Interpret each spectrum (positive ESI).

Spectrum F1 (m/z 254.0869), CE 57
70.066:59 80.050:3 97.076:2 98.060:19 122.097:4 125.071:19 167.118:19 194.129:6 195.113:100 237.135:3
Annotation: Low-mass fragments fit 125.071 C6H9N2O+, 98.060 C5H8NO+, 70.066 C4H8N+. Often a marker: 70.066 (proline immonium); isomers are possible. The spectrum may be mixed. Observed at 2.3 min.

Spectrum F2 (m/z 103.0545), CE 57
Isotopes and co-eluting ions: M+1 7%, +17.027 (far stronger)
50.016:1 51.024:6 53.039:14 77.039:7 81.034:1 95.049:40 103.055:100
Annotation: The ion is C8H7+. Observed at 2.3 min.

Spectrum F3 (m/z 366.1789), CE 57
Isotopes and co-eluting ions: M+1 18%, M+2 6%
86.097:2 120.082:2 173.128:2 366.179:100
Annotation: Tentatively Leu-Val-Pro, CC(C)CC(N)C(=O)NC(C(=O)N1CCCC1C(=O)O)C(C)C or a related isomer (C16H29N3O4, [M+K]+). Class: Carboxylic acids and derivatives. Another ion of the same compound would help confirm this. Observed at 2.3 min.
Fragment ions: 86.097: C5H12N+; 173.128: C8H17N2O2+ (C8H12KNO2 lost); 366.179: C16H29KN3O4+ (precursor)

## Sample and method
Acquired on: Thermo Q Exactive HF hybrid Orbitrap
Medium: Brain Heart Infusion
Material: bacterial growth medium
Dose: 20 µM
Treatment: Tripelennaminehydrochloride
Run type: medium control
Sample metadata: sample source: bacterial growth media
Project: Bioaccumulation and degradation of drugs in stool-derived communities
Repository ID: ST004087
